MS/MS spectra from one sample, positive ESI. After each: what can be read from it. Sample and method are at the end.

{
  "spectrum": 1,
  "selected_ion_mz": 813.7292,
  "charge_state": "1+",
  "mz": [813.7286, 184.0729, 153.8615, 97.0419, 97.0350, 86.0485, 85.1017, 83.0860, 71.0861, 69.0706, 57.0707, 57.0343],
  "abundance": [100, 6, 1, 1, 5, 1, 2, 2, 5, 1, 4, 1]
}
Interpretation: Low-mass fragments fit 85.1017 C6H13+, 83.0860 C6H11+, 71.0861 C5H11+. Retention time: 16.9 min. Collision energy 30.

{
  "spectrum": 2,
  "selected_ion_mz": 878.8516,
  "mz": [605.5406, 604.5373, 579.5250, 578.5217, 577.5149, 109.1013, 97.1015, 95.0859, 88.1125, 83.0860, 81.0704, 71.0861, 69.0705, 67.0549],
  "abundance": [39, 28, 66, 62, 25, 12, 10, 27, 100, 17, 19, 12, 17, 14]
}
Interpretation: Low-mass fragments fit 109.1013 C8H13+, 97.1015 C7H13+, 95.0859 C7H11+, 88.1125 C5H14N+, 83.0860 C6H11+, 81.0704 C6H9+, 71.0861 C5H11+, 69.0705 C5H9+, 67.0549 C5H7+. The spectrum may be mixed. Retention time: 17.0 min. Collision energy 30.

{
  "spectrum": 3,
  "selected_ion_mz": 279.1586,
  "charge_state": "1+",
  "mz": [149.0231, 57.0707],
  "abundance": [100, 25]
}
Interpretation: Ion C16H23O4+, likely [M+H]+ of C16H22O4; structure open. Class: Benzene and substituted derivatives. Retention time: 17.0 min. Collision energy 30.
Structure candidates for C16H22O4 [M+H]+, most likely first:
  Dibutyl phthalate, CCCCOC(=O)c1ccccc1C(=O)OCCCC 0.30
  Diisobutyl phthalate, CC(C)COC(=O)c1ccccc1C(=O)OCC(C)C 0.11
  other 0.59
Assigned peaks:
  57.0707 C4H9+
  149.0231 C8H5O3+

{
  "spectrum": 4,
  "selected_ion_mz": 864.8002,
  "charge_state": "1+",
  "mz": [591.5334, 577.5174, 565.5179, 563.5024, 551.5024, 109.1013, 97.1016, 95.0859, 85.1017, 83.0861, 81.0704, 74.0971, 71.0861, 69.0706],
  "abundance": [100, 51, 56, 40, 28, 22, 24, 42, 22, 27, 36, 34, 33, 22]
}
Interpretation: The ion is C54H106NO6+. Retention time: 17.0 min. Collision energy 30.

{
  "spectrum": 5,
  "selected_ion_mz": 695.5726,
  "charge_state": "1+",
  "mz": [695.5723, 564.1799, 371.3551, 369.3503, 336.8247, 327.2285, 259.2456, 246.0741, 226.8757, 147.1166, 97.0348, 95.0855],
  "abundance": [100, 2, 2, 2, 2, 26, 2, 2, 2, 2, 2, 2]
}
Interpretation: The ion is C47H76NaO2+. Another ion of the same compound would help confirm this. Retention time: 17.0 min. Collision energy 30.

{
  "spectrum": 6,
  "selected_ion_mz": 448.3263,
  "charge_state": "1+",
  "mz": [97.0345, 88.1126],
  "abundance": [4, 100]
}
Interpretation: Low-mass fragments fit 88.1126 C5H14N+. Candidate ion formulas, none certain: C23H46NO7+, score 0.76. Retention time: 17.0 min. Collision energy 30.

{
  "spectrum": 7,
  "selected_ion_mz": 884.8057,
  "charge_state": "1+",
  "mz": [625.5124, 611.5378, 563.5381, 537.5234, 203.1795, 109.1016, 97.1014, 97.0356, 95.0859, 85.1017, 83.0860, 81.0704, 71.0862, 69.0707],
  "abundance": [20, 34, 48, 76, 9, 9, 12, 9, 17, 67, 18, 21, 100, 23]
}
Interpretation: Ion formula probably C57H106NO5+. Retention time: 17.0 min. Collision energy 30.
Assigned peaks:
  69.0707 C5H9+
  71.0862 C5H11+
  81.0704 C6H9+
  83.0860 C6H11+
  85.1017 C6H13+
  95.0859 C7H11+
  97.1014 C7H13+
  109.1016 C8H13+
  203.1795 C15H23+

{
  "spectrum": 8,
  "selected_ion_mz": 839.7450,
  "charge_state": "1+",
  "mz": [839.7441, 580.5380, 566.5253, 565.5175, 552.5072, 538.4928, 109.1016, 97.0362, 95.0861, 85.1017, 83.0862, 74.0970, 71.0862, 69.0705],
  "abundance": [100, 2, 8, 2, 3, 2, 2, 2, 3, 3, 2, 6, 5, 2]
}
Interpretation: Ion formula probably C53H100NaO5+. Another ion of the same compound would help confirm this. Retention time: 17.0 min. Collision energy 30.

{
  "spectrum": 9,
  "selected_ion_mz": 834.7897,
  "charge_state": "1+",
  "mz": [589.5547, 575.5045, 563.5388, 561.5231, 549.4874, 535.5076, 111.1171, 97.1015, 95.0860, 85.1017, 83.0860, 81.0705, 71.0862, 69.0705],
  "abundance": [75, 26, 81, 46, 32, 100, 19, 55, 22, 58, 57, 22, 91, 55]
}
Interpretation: The ion is C53H104NO5+. Class: Glycerolipids. Retention time: 17.1 min. Collision energy 30.
Assigned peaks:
  69.0705 C5H9+
  71.0862 C5H11+
  81.0705 C6H9+
  83.0860 C6H11+
  85.1017 C6H13+
  95.0860 C7H11+
  97.1015 C7H13+
  111.1171 C8H15+

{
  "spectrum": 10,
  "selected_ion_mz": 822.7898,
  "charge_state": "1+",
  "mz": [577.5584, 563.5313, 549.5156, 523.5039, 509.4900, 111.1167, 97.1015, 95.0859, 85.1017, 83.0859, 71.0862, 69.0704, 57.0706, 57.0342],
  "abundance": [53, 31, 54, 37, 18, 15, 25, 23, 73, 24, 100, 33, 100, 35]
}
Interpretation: Ion formula probably C52H104NO5+. Retention time: 17.1 min. Collision energy 30.
Assigned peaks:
  57.0342 C3H5O+
  57.0706 C4H9+
  69.0704 C5H9+
  71.0862 C5H11+
  83.0859 C6H11+
  85.1017 C6H13+
  95.0859 C7H11+
  97.1015 C7H13+
  111.1167 C8H15+
  577.5584 C38H73O3+

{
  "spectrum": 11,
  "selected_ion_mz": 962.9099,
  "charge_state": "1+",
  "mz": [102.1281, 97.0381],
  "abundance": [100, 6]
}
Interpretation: Ion formula probably C61H120NO6+. A better scan would help confirm this. Retention time: 17.2 min. Collision energy 30.

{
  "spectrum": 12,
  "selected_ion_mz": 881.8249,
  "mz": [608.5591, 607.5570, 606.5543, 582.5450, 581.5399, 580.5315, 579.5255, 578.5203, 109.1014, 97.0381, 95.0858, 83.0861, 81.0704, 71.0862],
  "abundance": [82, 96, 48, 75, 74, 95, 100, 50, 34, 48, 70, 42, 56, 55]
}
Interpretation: Ion formula probably C54H109N2O6+. Another ion of the same compound would help confirm this. Retention time: 17.2 min. Collision energy 30.
Assigned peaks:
  71.0862 C5H11+
  81.0704 C6H9+
  83.0861 C6H11+
  95.0858 C7H11+
  109.1014 C8H13+
  580.5315 C36H70NO4+

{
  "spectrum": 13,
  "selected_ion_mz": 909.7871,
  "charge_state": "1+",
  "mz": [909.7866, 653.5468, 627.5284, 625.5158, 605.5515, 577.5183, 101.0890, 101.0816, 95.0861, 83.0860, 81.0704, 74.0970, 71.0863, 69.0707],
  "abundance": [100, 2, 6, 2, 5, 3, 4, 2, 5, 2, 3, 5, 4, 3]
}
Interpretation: The ion is C57H106NaO6+. Class: Glycerolipids. Retention time: 17.2 min. Collision energy 30.
Assigned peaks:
  69.0707 C5H9+
  71.0863 C5H11+
  81.0704 C6H9+
  83.0860 C6H11+
  95.0861 C7H11+
  577.5183 C35H70NaO4+
  605.5515 C39H73O4+
  909.7866 C57H106NaO6+ (precursor)

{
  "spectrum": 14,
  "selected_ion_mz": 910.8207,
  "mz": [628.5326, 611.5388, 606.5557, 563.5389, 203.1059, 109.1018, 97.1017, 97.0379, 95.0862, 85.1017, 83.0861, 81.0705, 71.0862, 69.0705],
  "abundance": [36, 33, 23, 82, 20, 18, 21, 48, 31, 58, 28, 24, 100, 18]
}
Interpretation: Ion formula probably C59H108NO5+. Another ion of the same compound would help confirm this. The spectrum may be mixed. Retention time: 17.2 min. Collision energy 30.
Assigned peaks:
  69.0705 C5H9+
  71.0862 C5H11+
  81.0705 C6H9+
  83.0861 C6H11+
  85.1017 C6H13+
  95.0862 C7H11+
  97.1017 C7H13+
  109.1018 C8H13+
  628.5326 C40H70NO4+

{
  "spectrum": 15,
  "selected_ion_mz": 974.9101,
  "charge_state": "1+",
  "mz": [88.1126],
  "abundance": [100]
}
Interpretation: Ion formula probably C62H120NO6+. Retention time: 17.2 min. Collision energy 30.

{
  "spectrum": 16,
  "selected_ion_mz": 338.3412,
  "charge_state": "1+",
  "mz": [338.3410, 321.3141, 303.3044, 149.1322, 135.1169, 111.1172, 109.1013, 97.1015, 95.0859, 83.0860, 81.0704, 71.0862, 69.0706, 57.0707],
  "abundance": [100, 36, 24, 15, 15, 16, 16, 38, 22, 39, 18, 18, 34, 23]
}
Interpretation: Likely the lipid FA 22:1 amide (C22H43NO, [M+H]+). Retention time: 17.2 min. Collision energy 30.
Assigned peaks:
  57.0707 C4H9+
  69.0706 C5H9+
  71.0862 C5H11+
  81.0704 C6H9+
  83.0860 C6H11+
  95.0859 C7H11+
  97.1015 C7H13+
  109.1013 C8H13+
  111.1172 C8H15+
  135.1169 C10H15+
  149.1322 C11H17+
  338.3410 C22H44NO+ (precursor)

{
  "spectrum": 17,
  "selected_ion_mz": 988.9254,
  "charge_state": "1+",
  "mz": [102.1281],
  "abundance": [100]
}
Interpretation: Ion formula probably C63H122NO6+. Retention time: 17.2 min. Collision energy 30.

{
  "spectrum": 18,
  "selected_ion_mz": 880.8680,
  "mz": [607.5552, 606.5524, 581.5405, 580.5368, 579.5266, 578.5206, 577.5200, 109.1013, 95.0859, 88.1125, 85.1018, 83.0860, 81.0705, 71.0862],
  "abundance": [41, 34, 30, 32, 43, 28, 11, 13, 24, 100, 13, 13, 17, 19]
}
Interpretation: The ion is C56H114NO5+. Class: Glycerolipids. A better scan would help confirm this. The spectrum may be mixed. Retention time: 17.3 min. Collision energy 30.
Assigned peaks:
  71.0862 C5H11+
  81.0705 C6H9+
  83.0860 C6H11+
  85.1018 C6H13+
  95.0859 C7H11+
  109.1013 C8H13+

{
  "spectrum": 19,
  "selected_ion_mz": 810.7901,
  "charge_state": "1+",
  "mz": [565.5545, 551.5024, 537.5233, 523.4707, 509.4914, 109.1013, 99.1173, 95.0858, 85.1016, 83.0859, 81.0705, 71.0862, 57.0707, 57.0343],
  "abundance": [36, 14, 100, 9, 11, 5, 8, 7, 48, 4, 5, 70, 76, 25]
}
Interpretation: The ion is C51H104NO5+. Class: Glycerolipids. Retention time: 17.4 min. Collision energy 30.
Assigned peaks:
  57.0343 C3H5O+
  57.0707 C4H9+
  71.0862 C5H11+
  81.0705 C6H9+
  85.1016 C6H13+
  95.0858 C7H11+
  99.1173 C7H15+
  109.1013 C8H13+

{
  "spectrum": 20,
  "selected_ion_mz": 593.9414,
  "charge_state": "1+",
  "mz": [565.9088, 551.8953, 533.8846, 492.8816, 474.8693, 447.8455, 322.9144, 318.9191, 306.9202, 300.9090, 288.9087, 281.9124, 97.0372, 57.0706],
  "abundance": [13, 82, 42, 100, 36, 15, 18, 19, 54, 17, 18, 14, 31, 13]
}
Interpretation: Likely inorganic or metal-containing ion. Retention time: 17.4 min. Collision energy 30.

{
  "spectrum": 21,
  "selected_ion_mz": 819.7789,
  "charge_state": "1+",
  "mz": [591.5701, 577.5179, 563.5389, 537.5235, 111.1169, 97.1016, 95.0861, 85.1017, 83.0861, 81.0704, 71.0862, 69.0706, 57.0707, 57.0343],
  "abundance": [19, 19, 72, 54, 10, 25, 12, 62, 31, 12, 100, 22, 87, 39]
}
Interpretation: Ion C53H103O5+, likely [M+H]+ of C53H102O5; structure open. Retention time: 17.4 min. Collision energy 30.
Assigned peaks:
  57.0343 C3H5O+
  57.0707 C4H9+
  69.0706 C5H9+
  71.0862 C5H11+
  81.0704 C6H9+
  83.0861 C6H11+
  85.1017 C6H13+
  95.0861 C7H11+
  97.1016 C7H13+
  111.1169 C8H15+

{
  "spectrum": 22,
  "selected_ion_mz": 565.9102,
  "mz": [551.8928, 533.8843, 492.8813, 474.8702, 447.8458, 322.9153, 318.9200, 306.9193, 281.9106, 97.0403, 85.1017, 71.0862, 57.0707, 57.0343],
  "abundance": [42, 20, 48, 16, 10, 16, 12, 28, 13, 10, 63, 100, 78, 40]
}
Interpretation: Likely inorganic or metal-containing ion. A better scan would help confirm this. Retention time: 17.4 min. Collision energy 30.

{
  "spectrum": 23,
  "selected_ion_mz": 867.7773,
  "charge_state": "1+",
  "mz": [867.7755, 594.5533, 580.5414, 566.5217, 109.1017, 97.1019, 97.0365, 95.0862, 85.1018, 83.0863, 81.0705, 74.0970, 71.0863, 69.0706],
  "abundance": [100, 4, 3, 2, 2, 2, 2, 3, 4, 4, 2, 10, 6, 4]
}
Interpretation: Ion formula probably C55H104NaO5+. Retention time: 17.4 min. Collision energy 30.
Assigned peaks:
  69.0706 C5H9+
  71.0863 C5H11+
  81.0705 C6H9+
  83.0863 C6H11+
  85.1018 C6H13+
  95.0862 C7H11+
  97.1019 C7H13+
  109.1017 C8H13+
  867.7755 C55H104NaO5+ (precursor)

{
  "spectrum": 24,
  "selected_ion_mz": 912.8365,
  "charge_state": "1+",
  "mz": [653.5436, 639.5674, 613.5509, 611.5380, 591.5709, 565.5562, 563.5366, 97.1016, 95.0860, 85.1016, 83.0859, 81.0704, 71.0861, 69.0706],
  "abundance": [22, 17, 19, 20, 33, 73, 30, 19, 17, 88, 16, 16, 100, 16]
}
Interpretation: Ion formula probably C59H110NO5+. Retention time: 17.4 min. Collision energy 30.
Assigned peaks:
  69.0706 C5H9+
  71.0861 C5H11+
  81.0704 C6H9+
  83.0859 C6H11+
  85.1016 C6H13+
  95.0860 C7H11+
  97.1016 C7H13+
  565.5562 C37H73O3+

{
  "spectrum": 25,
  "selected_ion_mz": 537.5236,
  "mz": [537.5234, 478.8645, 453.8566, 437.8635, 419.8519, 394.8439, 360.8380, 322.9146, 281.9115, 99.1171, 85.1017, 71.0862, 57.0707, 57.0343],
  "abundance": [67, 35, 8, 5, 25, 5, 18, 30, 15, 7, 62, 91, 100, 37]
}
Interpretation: Low-mass fragments fit 99.1171 C7H15+, 85.1017 C6H13+, 71.0862 C5H11+. Retention time: 17.4 min. Collision energy 30.

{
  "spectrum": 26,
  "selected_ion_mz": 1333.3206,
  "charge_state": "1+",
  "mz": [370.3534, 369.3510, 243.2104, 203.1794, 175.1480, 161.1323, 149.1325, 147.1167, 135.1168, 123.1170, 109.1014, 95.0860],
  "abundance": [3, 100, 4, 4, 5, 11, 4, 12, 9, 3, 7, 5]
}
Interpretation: Low-mass fragments fit 135.1168 C10H15+, 109.1014 C8H13+. Retention time: 17.5 min. Collision energy 30.

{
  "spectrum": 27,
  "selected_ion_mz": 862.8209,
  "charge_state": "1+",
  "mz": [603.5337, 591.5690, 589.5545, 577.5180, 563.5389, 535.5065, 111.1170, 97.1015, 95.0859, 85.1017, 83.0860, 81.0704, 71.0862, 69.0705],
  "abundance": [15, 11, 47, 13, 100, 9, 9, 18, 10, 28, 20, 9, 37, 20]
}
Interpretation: The ion is C55H108NO5+. Retention time: 17.5 min. Collision energy 30.

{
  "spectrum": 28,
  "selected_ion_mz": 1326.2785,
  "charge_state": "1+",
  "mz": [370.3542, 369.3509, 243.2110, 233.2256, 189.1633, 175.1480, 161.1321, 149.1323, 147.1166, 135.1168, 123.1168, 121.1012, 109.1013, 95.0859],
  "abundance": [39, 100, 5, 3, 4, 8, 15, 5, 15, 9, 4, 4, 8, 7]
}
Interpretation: Low-mass fragments fit 135.1168 C10H15+, 109.1013 C8H13+, 95.0859 C7H11+. Retention time: 17.5 min. Collision energy 30.

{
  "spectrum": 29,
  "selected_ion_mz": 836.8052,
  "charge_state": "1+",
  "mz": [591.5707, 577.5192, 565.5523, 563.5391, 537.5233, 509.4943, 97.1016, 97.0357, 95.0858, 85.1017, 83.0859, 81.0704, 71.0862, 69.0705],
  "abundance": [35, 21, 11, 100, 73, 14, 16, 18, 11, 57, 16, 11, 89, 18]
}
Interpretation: The ion is C53H106NO5+. Retention time: 17.5 min. Collision energy 30.

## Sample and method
Species: Mus musculus
Acquired on: Thermo Q Exactive Plus Orbitrap
Study design: Mouse N2A cells lacking Piezo1 were transfected with an empty tdTomato vector (mock), TMEM120A or TMEM120B. Lipid profiles were compared to test whether TMEM120A changes cellular lipid content, which could explain its inhibition of PIEZO2 channels.
Strain: N2A Piezo1 knockout cell line
Time: 48 hours after transfection
Method: positive ionization, reversed phase lipidomics
Material: Neuro2A cells
Run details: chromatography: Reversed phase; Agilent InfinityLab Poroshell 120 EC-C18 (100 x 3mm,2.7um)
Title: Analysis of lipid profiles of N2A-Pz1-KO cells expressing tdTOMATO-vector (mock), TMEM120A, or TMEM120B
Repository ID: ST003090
